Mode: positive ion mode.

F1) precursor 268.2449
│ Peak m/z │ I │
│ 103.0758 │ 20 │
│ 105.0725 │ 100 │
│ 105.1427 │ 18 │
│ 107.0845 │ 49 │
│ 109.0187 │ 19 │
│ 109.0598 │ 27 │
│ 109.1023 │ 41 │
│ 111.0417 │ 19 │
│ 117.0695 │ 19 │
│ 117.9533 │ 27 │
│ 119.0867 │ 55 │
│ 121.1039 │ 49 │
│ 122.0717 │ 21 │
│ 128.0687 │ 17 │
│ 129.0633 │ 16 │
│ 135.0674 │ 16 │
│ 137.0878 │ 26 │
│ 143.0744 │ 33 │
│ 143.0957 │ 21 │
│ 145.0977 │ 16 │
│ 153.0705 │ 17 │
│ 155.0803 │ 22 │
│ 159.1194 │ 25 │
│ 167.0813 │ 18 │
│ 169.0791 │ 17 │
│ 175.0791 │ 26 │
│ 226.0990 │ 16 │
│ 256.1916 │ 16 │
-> Unknown. Retention time: 35.1 min.

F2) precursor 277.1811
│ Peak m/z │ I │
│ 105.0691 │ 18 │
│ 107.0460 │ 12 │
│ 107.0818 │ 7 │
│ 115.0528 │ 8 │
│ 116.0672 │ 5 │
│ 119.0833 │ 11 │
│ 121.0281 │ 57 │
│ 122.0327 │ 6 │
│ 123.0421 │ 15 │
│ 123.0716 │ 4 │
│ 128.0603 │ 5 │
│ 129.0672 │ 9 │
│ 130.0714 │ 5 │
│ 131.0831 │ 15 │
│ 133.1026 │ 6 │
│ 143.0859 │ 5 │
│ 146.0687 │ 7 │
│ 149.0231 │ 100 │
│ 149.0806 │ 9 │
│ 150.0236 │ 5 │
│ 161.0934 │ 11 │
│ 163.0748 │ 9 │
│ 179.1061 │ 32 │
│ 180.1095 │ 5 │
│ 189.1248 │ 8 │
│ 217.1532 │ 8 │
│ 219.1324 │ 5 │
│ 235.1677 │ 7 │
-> Tentative formulas, best first: C17H25O3+ (score 0.32, explains 40%). Small ions: 143.0859 C11H11+. Retention time: 35.2 min.

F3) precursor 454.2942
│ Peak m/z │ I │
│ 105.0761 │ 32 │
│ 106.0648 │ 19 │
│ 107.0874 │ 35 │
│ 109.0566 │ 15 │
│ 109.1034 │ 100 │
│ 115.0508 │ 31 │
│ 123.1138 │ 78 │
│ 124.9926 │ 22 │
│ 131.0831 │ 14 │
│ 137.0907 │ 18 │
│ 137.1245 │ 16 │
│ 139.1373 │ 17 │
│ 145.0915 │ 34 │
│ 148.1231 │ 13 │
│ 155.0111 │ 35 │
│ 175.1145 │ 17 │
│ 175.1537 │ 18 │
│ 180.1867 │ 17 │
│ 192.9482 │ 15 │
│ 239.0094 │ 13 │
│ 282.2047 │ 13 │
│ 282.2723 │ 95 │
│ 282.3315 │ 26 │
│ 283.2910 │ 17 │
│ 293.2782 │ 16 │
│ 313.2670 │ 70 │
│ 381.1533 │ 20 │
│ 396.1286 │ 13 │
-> Tentative composition C21H45NO7P+. Some main peaks are unassigned, so the spectrum may be mixed. Retention time: 35.8 min.

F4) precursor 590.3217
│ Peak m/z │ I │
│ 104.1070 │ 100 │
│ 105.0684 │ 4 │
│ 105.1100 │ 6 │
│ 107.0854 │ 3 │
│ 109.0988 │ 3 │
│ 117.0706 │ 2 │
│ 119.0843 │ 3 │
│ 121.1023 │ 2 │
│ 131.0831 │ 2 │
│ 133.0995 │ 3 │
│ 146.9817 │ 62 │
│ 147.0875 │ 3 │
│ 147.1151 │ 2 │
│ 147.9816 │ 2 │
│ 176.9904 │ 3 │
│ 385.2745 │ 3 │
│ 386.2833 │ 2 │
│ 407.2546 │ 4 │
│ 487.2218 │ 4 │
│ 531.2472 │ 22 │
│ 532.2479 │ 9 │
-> A weak lead: LPC 22:6, C30H50NO7P, [M+Na]+. Retention time: 35.3 min.
Peak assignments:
  531.2472: C27H41NaO7P+ loss of C3H9N
  487.2218: C25H37NaO6P+
  146.9817: C2H5NaO4P+
  104.1070: C5H14NO+

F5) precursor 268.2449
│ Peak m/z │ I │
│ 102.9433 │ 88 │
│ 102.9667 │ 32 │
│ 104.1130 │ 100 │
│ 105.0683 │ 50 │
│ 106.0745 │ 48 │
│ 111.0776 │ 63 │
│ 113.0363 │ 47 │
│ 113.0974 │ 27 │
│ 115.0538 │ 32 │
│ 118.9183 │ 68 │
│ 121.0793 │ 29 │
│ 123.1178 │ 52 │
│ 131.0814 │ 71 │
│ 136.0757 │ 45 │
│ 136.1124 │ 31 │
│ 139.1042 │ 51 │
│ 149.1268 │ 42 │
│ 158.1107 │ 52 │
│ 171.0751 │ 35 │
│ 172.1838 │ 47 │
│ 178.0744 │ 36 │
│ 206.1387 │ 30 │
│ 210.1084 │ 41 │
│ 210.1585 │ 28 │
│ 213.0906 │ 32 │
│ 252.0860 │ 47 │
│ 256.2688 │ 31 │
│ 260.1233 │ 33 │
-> Unknown. Retention time: 36.1 min.

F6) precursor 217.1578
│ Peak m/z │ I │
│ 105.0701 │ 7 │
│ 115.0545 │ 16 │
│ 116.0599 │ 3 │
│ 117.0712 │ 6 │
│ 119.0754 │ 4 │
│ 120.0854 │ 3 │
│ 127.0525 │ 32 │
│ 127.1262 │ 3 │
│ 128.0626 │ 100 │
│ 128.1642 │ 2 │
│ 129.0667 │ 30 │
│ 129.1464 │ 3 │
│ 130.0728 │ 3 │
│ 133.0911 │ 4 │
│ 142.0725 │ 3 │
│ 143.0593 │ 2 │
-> Small ions: 115.0545 C9H7+, 105.0701 C8H9+. Retention time: 36.1 min.

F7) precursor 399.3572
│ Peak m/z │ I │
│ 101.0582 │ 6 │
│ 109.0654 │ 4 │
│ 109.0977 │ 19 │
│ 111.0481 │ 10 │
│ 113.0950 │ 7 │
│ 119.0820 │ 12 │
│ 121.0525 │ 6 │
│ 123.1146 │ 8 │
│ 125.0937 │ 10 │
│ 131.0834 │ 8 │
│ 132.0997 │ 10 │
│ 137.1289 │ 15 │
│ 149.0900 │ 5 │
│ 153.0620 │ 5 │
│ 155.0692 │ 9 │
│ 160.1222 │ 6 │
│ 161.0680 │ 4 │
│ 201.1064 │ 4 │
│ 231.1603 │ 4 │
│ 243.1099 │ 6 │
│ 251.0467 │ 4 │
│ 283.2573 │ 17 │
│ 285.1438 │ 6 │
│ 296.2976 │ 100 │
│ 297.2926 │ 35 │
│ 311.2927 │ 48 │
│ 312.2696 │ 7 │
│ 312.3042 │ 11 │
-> Likely formula C23H46N2O3 ([M+H]+, ion C23H47N2O3+). Retention time: 35.7 min.

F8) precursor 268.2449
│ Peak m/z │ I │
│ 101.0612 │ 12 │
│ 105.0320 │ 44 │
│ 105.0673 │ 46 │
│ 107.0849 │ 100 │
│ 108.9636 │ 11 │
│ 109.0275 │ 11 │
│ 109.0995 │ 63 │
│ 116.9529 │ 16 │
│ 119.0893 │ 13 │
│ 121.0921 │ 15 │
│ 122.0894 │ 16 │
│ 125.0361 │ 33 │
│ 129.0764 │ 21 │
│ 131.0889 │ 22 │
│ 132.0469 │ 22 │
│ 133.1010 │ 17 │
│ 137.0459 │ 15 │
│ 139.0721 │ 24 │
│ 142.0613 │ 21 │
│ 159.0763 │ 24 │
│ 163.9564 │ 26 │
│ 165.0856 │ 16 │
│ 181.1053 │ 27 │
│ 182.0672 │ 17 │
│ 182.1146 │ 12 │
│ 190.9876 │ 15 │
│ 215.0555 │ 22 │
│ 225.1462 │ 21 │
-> Not annotated. Retention time: 35.6 min.

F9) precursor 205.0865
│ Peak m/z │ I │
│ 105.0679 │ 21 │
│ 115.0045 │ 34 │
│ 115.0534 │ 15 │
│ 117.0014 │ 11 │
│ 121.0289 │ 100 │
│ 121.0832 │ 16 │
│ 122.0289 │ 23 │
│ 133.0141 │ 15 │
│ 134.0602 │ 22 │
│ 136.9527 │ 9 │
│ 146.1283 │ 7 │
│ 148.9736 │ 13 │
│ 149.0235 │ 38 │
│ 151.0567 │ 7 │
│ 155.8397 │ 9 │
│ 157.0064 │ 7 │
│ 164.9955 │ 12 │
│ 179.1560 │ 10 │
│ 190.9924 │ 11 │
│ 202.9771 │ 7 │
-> Tentative composition C12H13O3+. This scan alone may not settle the call. Some main peaks are unassigned, so the spectrum may be mixed. Retention time: 35.4 min.

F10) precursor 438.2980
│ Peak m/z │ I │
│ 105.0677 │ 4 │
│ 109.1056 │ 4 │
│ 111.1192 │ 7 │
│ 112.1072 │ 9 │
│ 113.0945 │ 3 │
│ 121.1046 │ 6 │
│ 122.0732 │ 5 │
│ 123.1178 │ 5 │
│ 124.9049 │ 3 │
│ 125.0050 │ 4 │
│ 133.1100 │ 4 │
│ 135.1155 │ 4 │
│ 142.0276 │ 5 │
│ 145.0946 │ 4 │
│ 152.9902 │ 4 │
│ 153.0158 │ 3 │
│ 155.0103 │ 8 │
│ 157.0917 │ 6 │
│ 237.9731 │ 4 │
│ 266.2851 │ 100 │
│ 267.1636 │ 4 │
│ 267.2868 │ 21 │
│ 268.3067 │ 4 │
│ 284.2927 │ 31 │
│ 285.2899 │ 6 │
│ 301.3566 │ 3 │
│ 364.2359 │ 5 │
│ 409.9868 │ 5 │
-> Likely formula C21H44NO6P ([M+H]+, ion C21H45NO6P+). Class: Glycerophospholipids. Retention time: 35.9 min.
Peak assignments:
  266.2851: C18H36N+
  155.0103: C3H8O5P+
  123.1178: C9H15+

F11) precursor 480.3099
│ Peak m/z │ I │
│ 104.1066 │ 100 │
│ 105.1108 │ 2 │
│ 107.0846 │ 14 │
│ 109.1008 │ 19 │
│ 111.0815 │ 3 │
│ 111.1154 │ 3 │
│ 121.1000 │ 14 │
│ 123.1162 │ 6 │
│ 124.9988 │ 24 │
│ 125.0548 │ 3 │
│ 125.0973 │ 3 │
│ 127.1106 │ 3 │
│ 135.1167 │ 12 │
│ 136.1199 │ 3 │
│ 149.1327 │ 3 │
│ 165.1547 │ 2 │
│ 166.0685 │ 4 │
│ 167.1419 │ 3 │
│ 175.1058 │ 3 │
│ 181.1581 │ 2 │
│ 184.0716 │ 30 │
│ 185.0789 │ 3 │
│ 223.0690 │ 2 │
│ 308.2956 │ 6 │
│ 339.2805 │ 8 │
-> A weak lead: LPE 18:1, C23H46NO7P, [M+H]+. This scan alone may not settle the call. Retention time: 35.5 min.
Peak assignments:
  308.2956: C20H38NO+
  135.1167: C10H15+
  123.1162: C9H15+
  109.1008: C8H13+
  107.0846: C8H11+
  104.1066: C5H14NO+

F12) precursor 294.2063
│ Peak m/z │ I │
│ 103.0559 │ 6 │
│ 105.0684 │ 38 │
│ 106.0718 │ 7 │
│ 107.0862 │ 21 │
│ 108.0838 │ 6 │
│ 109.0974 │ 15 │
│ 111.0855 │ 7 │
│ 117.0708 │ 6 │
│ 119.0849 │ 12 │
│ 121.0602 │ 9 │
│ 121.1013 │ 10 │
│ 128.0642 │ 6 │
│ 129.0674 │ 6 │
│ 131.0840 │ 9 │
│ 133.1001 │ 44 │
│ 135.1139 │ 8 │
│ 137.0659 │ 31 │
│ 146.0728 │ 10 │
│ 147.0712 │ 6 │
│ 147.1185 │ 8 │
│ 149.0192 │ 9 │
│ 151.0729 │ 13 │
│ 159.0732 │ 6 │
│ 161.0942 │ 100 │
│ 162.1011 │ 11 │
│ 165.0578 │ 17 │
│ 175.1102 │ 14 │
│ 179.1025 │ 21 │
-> Ion formula C17H28NO3+; adduct and structure open. Some main peaks are unassigned, so the spectrum may be mixed. Retention time: 35.0 min.

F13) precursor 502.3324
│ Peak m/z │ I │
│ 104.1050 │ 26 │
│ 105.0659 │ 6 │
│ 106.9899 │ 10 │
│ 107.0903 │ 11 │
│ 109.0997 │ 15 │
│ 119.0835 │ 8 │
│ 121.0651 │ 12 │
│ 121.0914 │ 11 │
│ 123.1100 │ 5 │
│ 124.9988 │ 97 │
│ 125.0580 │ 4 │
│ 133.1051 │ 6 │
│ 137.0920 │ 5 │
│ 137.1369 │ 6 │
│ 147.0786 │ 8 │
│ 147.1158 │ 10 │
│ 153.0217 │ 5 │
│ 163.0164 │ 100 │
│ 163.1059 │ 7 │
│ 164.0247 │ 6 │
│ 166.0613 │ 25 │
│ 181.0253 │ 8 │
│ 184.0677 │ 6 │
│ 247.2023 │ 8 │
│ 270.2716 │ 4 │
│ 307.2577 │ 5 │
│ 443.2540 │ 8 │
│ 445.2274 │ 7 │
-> Small ions: 121.0651 C8H9O+, 105.0659 C3H9N2O2+. Retention time: 36.0 min.

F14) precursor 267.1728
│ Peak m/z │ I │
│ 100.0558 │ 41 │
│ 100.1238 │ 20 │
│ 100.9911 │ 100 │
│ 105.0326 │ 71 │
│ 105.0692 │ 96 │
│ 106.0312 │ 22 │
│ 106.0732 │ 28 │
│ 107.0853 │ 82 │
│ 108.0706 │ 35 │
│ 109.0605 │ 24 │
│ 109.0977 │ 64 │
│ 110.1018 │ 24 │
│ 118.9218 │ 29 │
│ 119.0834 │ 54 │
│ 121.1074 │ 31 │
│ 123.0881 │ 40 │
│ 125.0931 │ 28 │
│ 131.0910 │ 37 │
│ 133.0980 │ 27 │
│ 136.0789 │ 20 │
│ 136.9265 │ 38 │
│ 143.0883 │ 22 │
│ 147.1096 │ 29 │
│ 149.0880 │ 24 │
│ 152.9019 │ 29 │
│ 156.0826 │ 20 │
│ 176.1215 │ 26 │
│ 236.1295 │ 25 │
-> Small ions: 107.0853 C8H11+, 105.0692 C8H9+. Retention time: 34.9 min.

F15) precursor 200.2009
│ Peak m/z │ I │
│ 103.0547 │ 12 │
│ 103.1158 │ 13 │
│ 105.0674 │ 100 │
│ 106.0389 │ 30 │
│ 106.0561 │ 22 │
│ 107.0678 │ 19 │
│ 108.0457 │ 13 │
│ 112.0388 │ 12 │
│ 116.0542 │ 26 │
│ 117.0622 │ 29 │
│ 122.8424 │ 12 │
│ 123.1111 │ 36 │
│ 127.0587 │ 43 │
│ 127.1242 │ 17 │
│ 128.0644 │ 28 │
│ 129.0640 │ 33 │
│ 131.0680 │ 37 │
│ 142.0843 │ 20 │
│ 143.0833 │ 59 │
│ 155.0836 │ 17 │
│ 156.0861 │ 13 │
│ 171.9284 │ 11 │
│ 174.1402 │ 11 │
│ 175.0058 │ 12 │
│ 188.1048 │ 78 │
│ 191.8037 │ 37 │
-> Tentative composition C12H26NO+. Some main peaks are unassigned, so the spectrum may be mixed. Retention time: 34.9 min.

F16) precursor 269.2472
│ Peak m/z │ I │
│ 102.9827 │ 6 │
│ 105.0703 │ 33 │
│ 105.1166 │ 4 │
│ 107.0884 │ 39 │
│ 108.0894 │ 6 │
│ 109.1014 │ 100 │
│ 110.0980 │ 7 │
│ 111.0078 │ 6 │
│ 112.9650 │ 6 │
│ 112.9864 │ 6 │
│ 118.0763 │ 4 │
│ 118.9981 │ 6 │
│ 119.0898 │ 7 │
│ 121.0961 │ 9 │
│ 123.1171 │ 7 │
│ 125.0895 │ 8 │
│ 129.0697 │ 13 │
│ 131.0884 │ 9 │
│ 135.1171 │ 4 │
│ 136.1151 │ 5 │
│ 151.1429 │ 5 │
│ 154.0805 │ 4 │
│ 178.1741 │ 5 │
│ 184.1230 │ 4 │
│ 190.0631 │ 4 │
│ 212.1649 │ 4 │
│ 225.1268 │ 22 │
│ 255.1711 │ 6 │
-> Likely formula C17H32O2 ([M+H]+, ion C17H33O2+). Retention time: 35.4 min.
Peak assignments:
  135.1171: C10H15+
  123.1171: C9H15+
  109.1014: C8H13+
  105.0703: C8H9+

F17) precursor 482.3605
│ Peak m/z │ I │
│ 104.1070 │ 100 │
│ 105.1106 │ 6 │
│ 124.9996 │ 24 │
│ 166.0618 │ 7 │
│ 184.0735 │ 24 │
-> Probably LPC O-16:0, C24H52NO6P, as [M+H]+. Retention time: 35.0 min.
Peak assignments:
  184.0735: C5H15NO4P+
  124.9996: C2H6O4P+
  104.1070: C5H14NO+

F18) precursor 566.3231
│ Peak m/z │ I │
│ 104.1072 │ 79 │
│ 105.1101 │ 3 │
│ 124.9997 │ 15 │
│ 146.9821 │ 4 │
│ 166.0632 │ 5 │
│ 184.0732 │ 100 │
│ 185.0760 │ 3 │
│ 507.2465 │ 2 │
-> Tentative composition C28H50NNaO7P+. Class: Glycerophospholipids. This scan alone may not settle the call. Retention time: 35.6 min.
Peak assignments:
  146.9821: C2H5NaO4P+
  104.1072: C5H14NO+

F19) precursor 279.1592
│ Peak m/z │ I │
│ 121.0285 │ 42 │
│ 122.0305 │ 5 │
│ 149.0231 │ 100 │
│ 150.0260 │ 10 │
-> Likely formula C16H22O4 ([M+H]+, ion C16H23O4+). Class: Benzene and substituted derivatives. Retention time: 35.4 min.
Peak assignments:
  149.0231: C8H5O3+
  121.0285: C7H5O2+
Possible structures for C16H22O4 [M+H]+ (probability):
  Dibutyl phthalate, CCCCOC(=O)c1ccccc1C(=O)OCCCC (41%)
  Diisobutyl phthalate, CC(C)COC(=O)c1ccccc1C(=O)OCC(C)C (12%)
  Octyl hydrogen phthalate, CCCCCCCCOC(=O)c1ccccc1C(=O)O (4%)
  MEHP, CCCCC(CC)COC(=O)c1ccccc1C(=O)O (4%)
  not listed (39%)

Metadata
Listed for the study as a whole: rat, mouse
MS platform: 6530 QTOF/MS
Preparation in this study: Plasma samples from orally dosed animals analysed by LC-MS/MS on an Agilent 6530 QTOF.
Sample: material: plasma
Data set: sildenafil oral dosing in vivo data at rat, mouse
Keywords: sildenafil, in vivo, oral dosing, rat, mouse
Accession: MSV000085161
